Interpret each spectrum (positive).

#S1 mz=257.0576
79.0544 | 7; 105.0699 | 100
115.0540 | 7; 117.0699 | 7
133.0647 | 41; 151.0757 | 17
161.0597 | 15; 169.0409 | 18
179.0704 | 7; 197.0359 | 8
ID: Ion formula probably C12H14ClO4+. Estimated probability 0.67. Eluted at 12.6 min.
Peak formulas, by exact mass: 79.0544 C6H7+ | 105.0699 C8H9+ | 115.0540 C9H7+ | 117.0699 C9H9+ | 133.0647 C9H9O+ | 151.0757 C9H11O2+ | 161.0597 C10H9O2+ (loss of C2H5ClO2) | 169.0409 C9H10ClO+ (loss of C3H4O3) | 179.0704 C10H11O3+ (loss of C2H3ClO) | 197.0359 C10H10ClO2+ (loss of C2H4O2)

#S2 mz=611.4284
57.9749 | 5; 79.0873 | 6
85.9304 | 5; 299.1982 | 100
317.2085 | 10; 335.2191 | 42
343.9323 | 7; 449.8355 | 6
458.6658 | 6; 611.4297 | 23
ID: Ranked ion formulas (unconfirmed): C36H60NaO6+ 0.10. Eluted at 17.0 min.

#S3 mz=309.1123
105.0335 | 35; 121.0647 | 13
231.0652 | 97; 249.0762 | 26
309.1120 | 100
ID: Ion formula probably C19H17O4+. Estimated probability 0.90. Eluted at 14.7 min.
Peak formulas, by exact mass: 105.0335 C7H5O+ | 121.0647 C8H9O+ | 231.0652 C13H11O4+ (loss of C6H6) | 309.1120 C19H17O4+ precursor
Possible structures for C19H16O4 [M+H]+ (probability): 0.11 3-benzoyl-2-ethyl-7-methoxychromen-4-one, CCc1oc2cc(OC)ccc2c(=O)c1C(=O)c1ccccc1 | 0.04 (4-hydroxy-6,7-dimethoxynaphthalen-2-yl)-phenylmethanone, COc1cc2cc(C(=O)c3ccccc3)cc(O)c2cc1OC | 0.03 3-(4-benzoylphenyl)-4-hydroxy-5,5-dimethylfuran-2-one, CC1(C)OC(=O)C(c2ccc(C(=O)c3ccccc3)cc2)=C1O | 0.82 not listed

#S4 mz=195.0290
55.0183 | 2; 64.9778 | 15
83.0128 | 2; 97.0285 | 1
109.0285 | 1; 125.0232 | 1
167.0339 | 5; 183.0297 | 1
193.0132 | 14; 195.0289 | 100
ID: Ion formula C9H7O5+; adduct and structure open. Eluted at 15.2 min.

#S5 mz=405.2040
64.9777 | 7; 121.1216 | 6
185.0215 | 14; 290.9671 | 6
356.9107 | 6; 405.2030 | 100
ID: Ion formula probably C24H30NaO4+. Another ion of the same compound would help confirm this. Eluted at 12.5 min.

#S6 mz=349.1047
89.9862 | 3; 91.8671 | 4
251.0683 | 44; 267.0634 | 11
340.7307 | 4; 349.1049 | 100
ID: Ion formula probably C19H18NaO5+. Estimated probability 0.90. Eluted at 13.4 min.
Peak formulas, by exact mass: 251.0683 C14H12NaO3+ (loss of C5H6O2) | 267.0634 C14H12NaO4+ (loss of C5H6O) | 349.1049 C19H18NaO5+ precursor

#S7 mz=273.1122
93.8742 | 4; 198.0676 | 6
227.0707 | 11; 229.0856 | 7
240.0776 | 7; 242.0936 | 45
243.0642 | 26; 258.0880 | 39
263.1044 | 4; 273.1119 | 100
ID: Ion C16H17O4+, likely [M+H]+ of C16H16O4; structure open. Estimated probability 0.87. Eluted at 14.4 min.
Peak formulas, by exact mass: 198.0676 C13H10O2+• | 227.0707 C14H11O3+ (loss of C2H6O) | 229.0856 C14H13O3+ (loss of C2H4O) | 240.0776 C15H12O3+• | 242.0936 C15H14O3+• | 243.0642 C14H11O4+ (loss of C2H6) | 258.0880 C15H14O4+• | 273.1119 C16H17O4+ precursor

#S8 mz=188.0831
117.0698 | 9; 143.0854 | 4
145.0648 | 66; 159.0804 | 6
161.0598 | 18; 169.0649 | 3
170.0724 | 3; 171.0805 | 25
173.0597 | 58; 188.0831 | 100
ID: Likely calcium adduct ion: CaC6H16N2O2+. Estimated probability 0.65. Eluted at 13.9 min.

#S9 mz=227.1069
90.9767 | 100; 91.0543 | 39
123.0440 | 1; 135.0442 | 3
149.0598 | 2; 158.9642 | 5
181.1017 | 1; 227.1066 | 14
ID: Ion formula probably C15H15O2+. Much of the strong signal is not assigned to this ion. Eluted at 15.0 min.

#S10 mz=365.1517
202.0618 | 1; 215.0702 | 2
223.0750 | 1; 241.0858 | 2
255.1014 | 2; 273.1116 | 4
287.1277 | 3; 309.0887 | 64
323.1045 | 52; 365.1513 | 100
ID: Ranked ion formulas (unconfirmed): C19H26O5P+ 0.17. Neutral losses: C3H6 to 323.1045, C4H8 to 309.0887. Eluted at 11.6 min.

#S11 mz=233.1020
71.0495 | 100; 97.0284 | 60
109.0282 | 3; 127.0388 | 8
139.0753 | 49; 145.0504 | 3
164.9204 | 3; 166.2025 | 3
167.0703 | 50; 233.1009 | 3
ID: Ion formula probably C10H17O6+. This spectrum alone may not be enough to confirm it. Estimated probability 0.82. Eluted at 14.6 min.
Peak formulas, by exact mass: 71.0495 C4H7O+ | 97.0284 C5H5O2+ | 127.0388 C6H7O3+ | 139.0753 C8H11O2+ (loss of C2H6O4) | 167.0703 C9H11O3+ (loss of CH6O3) | 233.1009 C10H17O6+ precursor
Possible structures for C10H18O7 [M+H-H2O]+ (probability): 0.05 CC(C)C(=O)OC1C(CO)OC(O)C(O)C1O | 0.03 CCCC(=O)OC(C(O)C=O)C(O)C(O)CO | 0.03 CC(C)C(=O)OCC(O)C(O)C(O)C(O)C=O | 0.03 CC(C)C(=O)OC1C(O)C(O)OC(CO)C1O (in silico) | 0.86 not listed

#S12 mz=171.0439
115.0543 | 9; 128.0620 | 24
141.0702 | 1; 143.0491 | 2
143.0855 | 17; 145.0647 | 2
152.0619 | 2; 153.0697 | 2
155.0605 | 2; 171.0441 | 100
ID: Ion formula C11H7O2+; adduct and structure open. Possibly formed in the source. Eluted at 14.7 min.

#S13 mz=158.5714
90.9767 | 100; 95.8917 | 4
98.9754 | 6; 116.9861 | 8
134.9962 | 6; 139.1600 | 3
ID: Likely inorganic or metal-containing ion. Estimated probability 0.65. Eluted at 13.9 min.

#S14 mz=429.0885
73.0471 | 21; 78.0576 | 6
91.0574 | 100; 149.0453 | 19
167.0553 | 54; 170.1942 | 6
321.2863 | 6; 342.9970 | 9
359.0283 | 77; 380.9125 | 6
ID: Likely siloxane background ion. Estimated probability 0.95. Eluted at 17.7 min.

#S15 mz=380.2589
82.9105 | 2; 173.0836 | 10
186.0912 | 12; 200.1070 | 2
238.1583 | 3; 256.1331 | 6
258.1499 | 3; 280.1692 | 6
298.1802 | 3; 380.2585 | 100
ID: Ion formula probably C25H34NO2+. Estimated probability 0.78. Eluted at 11.4 min.
Peak formulas, by exact mass: 173.0836 C11H11NO+• | 186.0912 C12H12NO+ | 200.1070 C13H14NO+ | 238.1583 C17H20N+ | 256.1331 C16H18NO2+ | 280.1692 C19H22NO+ | 298.1802 C19H24NO2+ (loss of C6H10) | 380.2585 C25H34NO2+ precursor

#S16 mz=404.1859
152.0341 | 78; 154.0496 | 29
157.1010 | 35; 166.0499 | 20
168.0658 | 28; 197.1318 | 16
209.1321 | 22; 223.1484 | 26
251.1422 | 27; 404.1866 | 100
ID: Ranked ion formulas (unconfirmed): C22H27FNO5+ 0.09. Fragments with one fitting formula: 168.0658 C8H10NO3+, 157.1010 C12H13+, 154.0496 C7H8NO3+. Eluted at 11.1 min.

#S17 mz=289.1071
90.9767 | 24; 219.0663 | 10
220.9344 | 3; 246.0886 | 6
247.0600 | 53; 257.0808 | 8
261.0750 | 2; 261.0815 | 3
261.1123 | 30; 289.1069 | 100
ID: Ion formula probably C16H17O5+. Estimated probability 0.76. Eluted at 11.8 min.
Peak formulas, by exact mass: 246.0886 C14H14O4+• | 247.0600 C13H11O5+ (loss of C3H6) | 257.0808 C15H13O4+ (loss of CH4O) | 261.0750 C14H13O5+ (loss of C2H4) | 261.1123 C15H17O4+ (loss of CO) | 289.1069 C16H17O5+ precursor

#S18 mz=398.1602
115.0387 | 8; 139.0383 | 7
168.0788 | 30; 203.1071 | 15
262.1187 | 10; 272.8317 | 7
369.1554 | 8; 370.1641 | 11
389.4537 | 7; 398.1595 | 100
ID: Tentatively COc1oc(C2CC(=CC(C)=Cc3ccc([N+](=O)[O-])cc3)CO2)c(C)c(=O)c1C (C22H23NO6, [M+H]+). Estimated probability 0.51. Eluted at 10.7 min.
Peak formulas, by exact mass: 115.0387 C5H7O3+ | 139.0383 C7H7O3+ | 168.0788 C9H12O3+• | 203.1071 C13H15O2+ | 370.1641 C21H24NO5+ (loss of CO) | 398.1595 C22H24NO6+ precursor
Possible structures for C22H23NO6 [M+H]+ (probability): 0.51 COc1oc(C2CC(=CC(C)=Cc3ccc([N+](=O)[O-])cc3)CO2)c(C)c(=O)c1C | 0.16 Mycolutein, COc1oc(C2CCC(=CC(C)=Cc3ccc([N+](=O)[O-])cc3)O2)c(C)c(=O)c1C | 0.33 not listed

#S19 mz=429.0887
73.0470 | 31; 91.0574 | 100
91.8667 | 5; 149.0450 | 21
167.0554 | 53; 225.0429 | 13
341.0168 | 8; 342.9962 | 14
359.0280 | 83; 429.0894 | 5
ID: Likely siloxane background ion. Estimated probability 0.95. Eluted at 18.2 min.

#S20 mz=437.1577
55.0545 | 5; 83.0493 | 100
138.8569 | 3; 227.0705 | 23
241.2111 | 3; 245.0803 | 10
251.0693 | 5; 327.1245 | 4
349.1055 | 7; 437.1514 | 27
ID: Ion C23H26NaO7+, likely [M+Na]+ of C23H26O7; structure open. Estimated probability 0.87. Eluted at 13.1 min.
Peak formulas, by exact mass: 55.0545 C4H7+ | 83.0493 C5H7O+ | 227.0705 C14H11O3+ | 245.0803 C14H13O4+ | 251.0693 C16H11O3+ | 349.1055 C19H18NaO5+ (loss of C4H8O2)
Possible structures for C23H26O7 [M+Na]+ (probability): 0.44 CC(C)=CC(=O)OC1C(OC(=O)C(C)C)c2c(ccc3ccc(=O)oc23)OC1(C)C | 0.06 CC=C(C)C(=O)OC1C(OC(=O)C(C)C)c2c(ccc3ccc(=O)oc23)OC1(C)C | 0.50 not listed

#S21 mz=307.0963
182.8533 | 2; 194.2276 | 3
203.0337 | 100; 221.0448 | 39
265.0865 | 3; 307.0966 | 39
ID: Ion formula probably C19H15O4+. Estimated probability 0.73. Eluted at 11.3 min.
Peak formulas, by exact mass: 203.0337 C11H7O4+ | 307.0966 C19H15O4+ precursor
Possible structures for C19H14O4 [M+H]+ (probability): 0.06 7-methoxy-8-[(E)-3-phenylprop-2-enoyl]chromen-2-one, COc1ccc2ccc(=O)oc2c1C(=O)C=Cc1ccccc1 | 0.05 Cc1cc(=O)oc2c(C(=O)C=Cc3ccccc3)c(O)ccc12 | 0.89 not listed

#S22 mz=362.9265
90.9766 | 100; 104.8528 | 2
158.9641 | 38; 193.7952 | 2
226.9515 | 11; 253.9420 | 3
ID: Likely salt cluster ion: C5H5O10Na6+. Estimated probability 0.94. Eluted at 18.1 min.

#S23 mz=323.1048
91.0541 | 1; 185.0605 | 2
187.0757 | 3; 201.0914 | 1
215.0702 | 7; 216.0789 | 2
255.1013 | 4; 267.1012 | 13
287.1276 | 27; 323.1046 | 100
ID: Neutral losses: HCl to 287.1276. Fragments with one fitting formula: 91.0541 C7H7+. Eluted at 11.6 min.

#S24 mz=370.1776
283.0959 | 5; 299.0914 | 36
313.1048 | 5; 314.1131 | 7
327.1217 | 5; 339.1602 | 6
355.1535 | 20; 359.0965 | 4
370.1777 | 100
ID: Ranked ion formulas (unconfirmed): C18H29NO5P+ 0.35. Eluted at 14.4 min.

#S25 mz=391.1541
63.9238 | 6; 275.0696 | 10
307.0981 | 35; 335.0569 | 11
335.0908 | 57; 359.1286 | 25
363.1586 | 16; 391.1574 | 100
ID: Neutral losses: CO to 363.1586, CH4O to 359.1286, C4H8 to 335.0908. Eluted at 12.3 min.

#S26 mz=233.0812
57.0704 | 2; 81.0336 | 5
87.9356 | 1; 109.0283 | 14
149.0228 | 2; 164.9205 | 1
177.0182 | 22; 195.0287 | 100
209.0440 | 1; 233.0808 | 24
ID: Neutral losses: C4H8 to 177.0182. Fragments with one fitting formula: 109.0283 C6H5O2+, 81.0336 C5H5O+. Eluted at 12.2 min.

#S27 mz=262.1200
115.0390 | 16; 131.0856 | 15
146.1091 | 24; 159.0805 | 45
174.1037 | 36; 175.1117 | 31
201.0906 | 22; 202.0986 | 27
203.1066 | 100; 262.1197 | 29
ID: Likely calcium adduct ion: CaC9H22N2O4+. Estimated probability 0.52. Eluted at 10.6 min.

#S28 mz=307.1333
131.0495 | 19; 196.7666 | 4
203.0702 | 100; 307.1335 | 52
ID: Ion C20H19O3+, likely [M+H]+ of C20H18O3; structure open. Estimated probability 0.79. Eluted at 15.7 min.
Peak formulas, by exact mass: 131.0495 C9H7O+ | 203.0702 C12H11O3+ | 307.1335 C20H19O3+ precursor
Possible structures for C20H18O3 [M+H]+ (probability): 0.35 lonchocarpin, CC1(C)C=Cc2c(ccc(C(=O)C=Cc3ccccc3)c2O)O1 | 0.10 CC1(C)C=Cc2cc(C(=O)C=Cc3ccccc3)c(O)cc2O1 | 0.03 CC1(C)C=Cc2ccc(O)c(C(=O)C=Cc3ccccc3)c2O1 | 0.52 not listed

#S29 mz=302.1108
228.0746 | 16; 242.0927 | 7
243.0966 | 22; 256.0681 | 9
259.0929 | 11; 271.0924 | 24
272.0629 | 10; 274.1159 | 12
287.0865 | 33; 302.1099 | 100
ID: Ion formula probably C13H17N3NaO4+. Estimated probability 0.58. Eluted at 14.4 min.
Peak formulas, by exact mass: 228.0746 C10H11N3NaO2+ (loss of C3H6O2) | 242.0927 C13H12N3O2+ (loss of H5NaO2) | 259.0929 C11H14N3NaO3+• | 271.0924 C12H14N3NaO3+• | 274.1159 C12H17N3NaO3+ (loss of CO) | 302.1099 C13H17N3NaO4+ precursor

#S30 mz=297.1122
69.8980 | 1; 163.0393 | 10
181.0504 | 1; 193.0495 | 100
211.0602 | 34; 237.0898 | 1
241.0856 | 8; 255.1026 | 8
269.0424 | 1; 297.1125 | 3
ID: Ion C18H17O4+, likely [M+H]+ of C18H16O4; structure open. Estimated probability 0.75. Eluted at 12.7 min.
Peak formulas, by exact mass: 163.0393 C9H7O3+ | 193.0495 C10H9O4+ | 241.0856 C15H13O3+ (loss of C3H4O) | 297.1125 C18H17O4+ precursor

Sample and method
Mass spectrometer: Q Exactive
This injection: material: NIH natural products library pooled plates 8, 10, 18, 20, 28; run type: standard; method: ddMS2 collision energy 30 eV with in-source fragmentation
Project: IIN - Benchmarking dataset - NIH Natural Products - Dilutions and in-source fragmentation experiments
Repository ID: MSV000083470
